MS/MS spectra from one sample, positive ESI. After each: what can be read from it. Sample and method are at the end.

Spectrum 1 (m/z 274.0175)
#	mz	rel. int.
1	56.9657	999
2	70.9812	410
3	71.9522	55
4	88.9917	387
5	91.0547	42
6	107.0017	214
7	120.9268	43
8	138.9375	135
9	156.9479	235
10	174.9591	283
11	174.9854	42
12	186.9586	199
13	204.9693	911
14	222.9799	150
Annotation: Reads as inorganic or metal-containing ion. RT 8.1 min.

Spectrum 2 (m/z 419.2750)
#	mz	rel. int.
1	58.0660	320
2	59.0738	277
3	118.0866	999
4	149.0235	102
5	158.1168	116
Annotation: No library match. No confident formula. By mass alone: 149.0235 C8H5O3+, 118.0866 C5H12NO2+. RT 7.4 min.

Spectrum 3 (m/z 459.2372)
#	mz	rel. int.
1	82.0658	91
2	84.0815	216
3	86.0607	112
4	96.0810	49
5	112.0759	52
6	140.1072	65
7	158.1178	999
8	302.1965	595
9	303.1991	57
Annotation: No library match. No confident formula. By mass alone: 158.1178 C8H16NO2+, 140.1072 C8H14NO+, 112.0759 C6H10NO+, 86.0607 C4H8NO+, 82.0658 C5H8N+. RT 7.4 min.

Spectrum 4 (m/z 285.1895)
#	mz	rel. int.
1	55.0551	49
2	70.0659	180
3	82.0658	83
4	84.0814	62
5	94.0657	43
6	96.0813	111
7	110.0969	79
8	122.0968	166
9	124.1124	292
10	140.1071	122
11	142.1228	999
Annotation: Ion formula C15H26NO4+; adduct and structure open. The selected precursor is its M+1 isotope peak. RT 8.1 min.

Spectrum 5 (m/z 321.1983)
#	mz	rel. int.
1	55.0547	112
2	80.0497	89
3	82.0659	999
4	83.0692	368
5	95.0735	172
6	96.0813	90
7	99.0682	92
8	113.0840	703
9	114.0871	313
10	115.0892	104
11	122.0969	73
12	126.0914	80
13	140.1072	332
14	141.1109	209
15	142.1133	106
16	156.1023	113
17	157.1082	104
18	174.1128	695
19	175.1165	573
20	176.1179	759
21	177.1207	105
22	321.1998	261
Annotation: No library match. No confident formula. By mass alone: 140.1072 C8H14NO+, 126.0914 C7H12NO+, 122.0969 C8H12N+, 96.0813 C6H10N+, 80.0497 C5H6N+, 55.0547 C4H7+. RT 7.6 min.

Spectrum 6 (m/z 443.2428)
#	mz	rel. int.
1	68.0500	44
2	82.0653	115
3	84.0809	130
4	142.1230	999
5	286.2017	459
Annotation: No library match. No confident formula. By mass alone: 142.1230 C8H16NO+, 84.0809 C5H10N+, 82.0653 C5H8N+. RT 7.6 min.

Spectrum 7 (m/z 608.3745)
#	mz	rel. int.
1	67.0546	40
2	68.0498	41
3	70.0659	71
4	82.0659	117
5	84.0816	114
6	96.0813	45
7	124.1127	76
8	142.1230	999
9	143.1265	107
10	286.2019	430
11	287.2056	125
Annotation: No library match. No confident formula. By mass alone: 142.1230 C8H16NO+, 124.1127 C8H14N+. RT 7.8 min.

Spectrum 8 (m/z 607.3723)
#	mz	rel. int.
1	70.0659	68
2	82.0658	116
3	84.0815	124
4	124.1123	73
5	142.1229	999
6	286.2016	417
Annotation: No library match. Candidate ion formulas, none certain: C31H56KN2O7+ (score 0.09, explains 76%). By mass alone: 142.1229 C8H16NO+, 124.1123 C8H14N+, 82.0658 C5H8N+. RT 7.8 min.

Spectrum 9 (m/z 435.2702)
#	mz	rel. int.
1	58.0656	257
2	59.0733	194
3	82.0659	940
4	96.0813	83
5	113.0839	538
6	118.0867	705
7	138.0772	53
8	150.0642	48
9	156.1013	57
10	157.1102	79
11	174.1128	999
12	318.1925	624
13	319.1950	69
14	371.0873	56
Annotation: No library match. No confident formula. By mass alone: 174.1128 C8H16NO3+, 118.0867 C5H12NO2+, 96.0813 C6H10N+, 58.0656 C3H8N+. RT 7.7 min.

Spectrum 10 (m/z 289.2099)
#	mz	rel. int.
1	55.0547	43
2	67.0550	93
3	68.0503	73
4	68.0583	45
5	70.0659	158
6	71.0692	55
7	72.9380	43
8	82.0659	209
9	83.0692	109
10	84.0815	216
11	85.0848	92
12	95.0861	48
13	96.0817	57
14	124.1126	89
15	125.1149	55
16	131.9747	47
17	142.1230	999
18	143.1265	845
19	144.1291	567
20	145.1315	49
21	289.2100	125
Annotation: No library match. No confident formula. RT 7.8 min.

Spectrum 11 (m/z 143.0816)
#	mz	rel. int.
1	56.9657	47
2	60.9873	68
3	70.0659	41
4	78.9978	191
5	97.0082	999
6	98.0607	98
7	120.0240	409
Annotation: Tentative composition C6H11N2O2+. Much of the strong signal is not assigned to this ion. RT 7.7 min.

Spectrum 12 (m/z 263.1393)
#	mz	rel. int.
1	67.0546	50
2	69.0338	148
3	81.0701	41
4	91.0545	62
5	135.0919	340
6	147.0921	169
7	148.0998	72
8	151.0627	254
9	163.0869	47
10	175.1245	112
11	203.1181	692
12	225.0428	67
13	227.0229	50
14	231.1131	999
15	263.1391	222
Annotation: C14H19N2O3+; most likely C14H18N2O3 as [M+H]+. No structure assigned. RT 8.2 min.
Assigned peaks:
- 263.1391 = C14H19N2O3+ precursor
- 231.1131 = C13H15N2O2+ loss of CH4O
- 203.1181 = C12H15N2O+ loss of C2H4O2
- 163.0869 = C9H11N2O+ loss of C5H8O2
- 151.0627 = C8H9NO2+•
- 147.0921 = C9H11N2+ loss of C5H8O3
- 135.0919 = C8H11N2+ loss of C6H8O3
- 91.0545 = C7H7+ loss of C7H12N2O3
- 81.0701 = C6H9+ loss of C8H10N2O3
- 69.0338 = C4H5O+ loss of C10H14N2O2
- 67.0546 = C5H7+ loss of C9H12N2O3

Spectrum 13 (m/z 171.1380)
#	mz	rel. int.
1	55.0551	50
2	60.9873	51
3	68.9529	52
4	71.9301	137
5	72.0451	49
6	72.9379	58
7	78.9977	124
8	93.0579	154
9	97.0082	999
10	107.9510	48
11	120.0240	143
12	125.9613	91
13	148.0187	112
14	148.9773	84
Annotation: C10H19O2+; most likely C10H18O2 as [M+H]+. No structure assigned. Much of the strong signal is not assigned to this ion. RT 8.1 min.

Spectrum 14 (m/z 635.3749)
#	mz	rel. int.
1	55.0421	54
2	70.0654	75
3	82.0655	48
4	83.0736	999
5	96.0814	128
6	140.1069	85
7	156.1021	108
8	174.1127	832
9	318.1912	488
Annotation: C30H55N2O12+; most likely C15H27NO6 as [2M+H]+. No structure assigned. This ion alone may not settle the call. RT 8.3 min.
Assigned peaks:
- 318.1912 = C15H28NO6+
- 174.1127 = C8H16NO3+
- 156.1021 = C8H14NO2+
- 140.1069 = C8H14NO+
- 96.0814 = C6H10N+
- 82.0655 = C5H8N+
- 70.0654 = C4H8N+

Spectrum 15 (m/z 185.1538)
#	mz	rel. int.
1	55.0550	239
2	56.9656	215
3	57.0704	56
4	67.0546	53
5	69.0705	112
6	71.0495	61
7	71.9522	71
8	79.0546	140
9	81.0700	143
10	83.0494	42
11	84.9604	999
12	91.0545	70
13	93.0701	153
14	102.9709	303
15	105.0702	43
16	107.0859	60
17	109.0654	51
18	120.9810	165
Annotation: C11H21O2+; most likely C11H20O2 as [M+H]+. No structure assigned. Much of the strong signal is not assigned to this ion. RT 8.4 min.

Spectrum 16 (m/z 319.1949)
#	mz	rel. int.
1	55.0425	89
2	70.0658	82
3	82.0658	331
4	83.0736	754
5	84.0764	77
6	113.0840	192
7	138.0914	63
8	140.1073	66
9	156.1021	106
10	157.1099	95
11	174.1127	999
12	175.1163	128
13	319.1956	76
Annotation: C15H28NO6+; most likely C15H27NO6 as [M+H]+. No structure assigned. Likely class: Pyrrolizidines. The selected precursor is its M+1 isotope peak. RT 7.4 min.

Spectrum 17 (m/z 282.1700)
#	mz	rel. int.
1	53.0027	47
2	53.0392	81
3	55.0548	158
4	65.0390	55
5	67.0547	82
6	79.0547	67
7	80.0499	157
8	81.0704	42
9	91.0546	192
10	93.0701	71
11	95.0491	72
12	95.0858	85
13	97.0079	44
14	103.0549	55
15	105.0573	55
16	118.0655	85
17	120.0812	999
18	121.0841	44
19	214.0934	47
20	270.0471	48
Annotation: C15H24NO4+; most likely C15H23NO4 as [M+H]+. No structure assigned. RT 7.6 min.
Assigned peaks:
- 120.0812 = C8H10N+ loss of C7H14O4
- 118.0655 = C8H8N+ loss of C7H16O4
- 103.0549 = C8H7+ loss of C7H17NO4
- 95.0858 = C7H11+ loss of C8H13NO4
- 95.0491 = C6H7O+ loss of C9H17NO3
- 93.0701 = C7H9+ loss of C8H15NO4
- 91.0546 = C7H7+ loss of C8H17NO4
- 81.0704 = C6H9+
- 80.0499 = C5H6N+
- 79.0547 = C6H7+
- 67.0547 = C5H7+
- 65.0390 = C5H5+
- 55.0548 = C4H7+
- 53.0392 = C4H5+
- 53.0027 = C3HO+

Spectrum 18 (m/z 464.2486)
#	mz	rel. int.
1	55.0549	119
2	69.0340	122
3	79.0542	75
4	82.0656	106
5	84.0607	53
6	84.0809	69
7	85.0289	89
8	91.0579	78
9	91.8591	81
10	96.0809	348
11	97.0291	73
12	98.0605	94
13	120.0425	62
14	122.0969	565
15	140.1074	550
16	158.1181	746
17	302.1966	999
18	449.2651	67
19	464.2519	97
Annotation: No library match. Candidate ion formulas, none certain: C21H38NO10+ (score 0.59, explains 82%). If C21H38NO10+: fragment formulas: 302.1966 C15H28NO5+, 158.1181 C8H16NO2+, 97.0291 C5H5O2+, 85.0289 C4H5O2+, 79.0542 C6H7+, 69.0340 C4H5O+, 55.0549 C4H7+. Losses from the precursor: C6H10O5 to 302.1966. RT 7.8 min.

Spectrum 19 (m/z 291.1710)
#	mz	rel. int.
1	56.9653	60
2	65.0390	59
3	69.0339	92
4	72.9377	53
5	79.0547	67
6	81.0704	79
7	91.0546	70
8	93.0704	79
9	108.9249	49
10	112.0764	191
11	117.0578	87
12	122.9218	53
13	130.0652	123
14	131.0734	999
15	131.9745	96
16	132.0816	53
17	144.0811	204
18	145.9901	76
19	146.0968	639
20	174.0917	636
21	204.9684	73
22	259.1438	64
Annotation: C16H23N2O3+; most likely C16H22N2O3 as [M+H]+. No structure assigned. RT 7.6 min.
Assigned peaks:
- 174.0917 = C11H12NO+ loss of C5H11NO2
- 146.0968 = C10H12N+ loss of C6H11NO3
- 144.0811 = C10H10N+ loss of C6H13NO3
- 132.0816 = C9H10N+ loss of C7H13NO3
- 131.0734 = C9H9N+•
- 130.0652 = C9H8N+ loss of C7H15NO3
- 112.0764 = C6H10NO+ loss of C10H13NO2
- 93.0704 = C7H9+ loss of C9H14N2O3
- 91.0546 = C7H7+
- 81.0704 = C6H9+
- 79.0547 = C6H7+
- 69.0339 = C4H5O+
- 65.0390 = C5H5+

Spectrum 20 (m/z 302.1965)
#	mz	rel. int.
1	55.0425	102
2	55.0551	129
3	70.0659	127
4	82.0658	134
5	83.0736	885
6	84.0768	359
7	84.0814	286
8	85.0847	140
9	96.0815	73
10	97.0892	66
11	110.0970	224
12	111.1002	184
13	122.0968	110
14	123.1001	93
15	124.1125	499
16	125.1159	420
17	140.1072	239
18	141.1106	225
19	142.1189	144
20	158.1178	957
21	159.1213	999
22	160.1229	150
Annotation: Ion formula C15H28NO5+; adduct and structure open. RT 8.5 min.
Assigned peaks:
- 158.1178 = C8H16NO2+ loss of C7H12O3
- 140.1072 = C8H14NO+ loss of C7H14O4
- 124.1125 = C8H14N+ loss of C7H14O5
- 122.0968 = C8H12N+ loss of C7H16O5
- 110.0970 = C7H12N+ loss of C8H16O5
- 96.0815 = C6H10N+
- 84.0814 = C5H10N+
- 82.0658 = C5H8N+
- 70.0659 = C4H8N+
- 55.0551 = C4H7+

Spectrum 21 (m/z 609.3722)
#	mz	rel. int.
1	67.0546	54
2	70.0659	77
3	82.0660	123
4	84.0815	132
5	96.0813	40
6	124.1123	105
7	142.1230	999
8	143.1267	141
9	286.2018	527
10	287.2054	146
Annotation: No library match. No confident formula. By mass alone: 142.1230 C8H16NO+, 124.1123 C8H14N+, 67.0546 C5H7+. RT 7.8 min.

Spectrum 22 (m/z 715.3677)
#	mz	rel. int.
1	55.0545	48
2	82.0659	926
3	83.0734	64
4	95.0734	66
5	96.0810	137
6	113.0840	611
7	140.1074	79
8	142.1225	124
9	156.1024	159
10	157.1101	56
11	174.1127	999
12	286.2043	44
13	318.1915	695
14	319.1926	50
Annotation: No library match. No confident formula. By mass alone: 174.1127 C8H16NO3+, 156.1024 C8H14NO2+, 140.1074 C8H14NO+, 96.0810 C6H10N+. RT 7.6 min.

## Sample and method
Acquired on: Thermo-Fisher Q-Orbitrap MS/MS
Preparation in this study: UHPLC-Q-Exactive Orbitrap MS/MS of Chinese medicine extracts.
Study design: Non-targeted UHPLC-Q-Exactive screening of pyrrolizidine alkaloids in Chinese medicinal plants. Runs are plant extracts.
Title: B metadata-massive datasets upload-2021-11-1
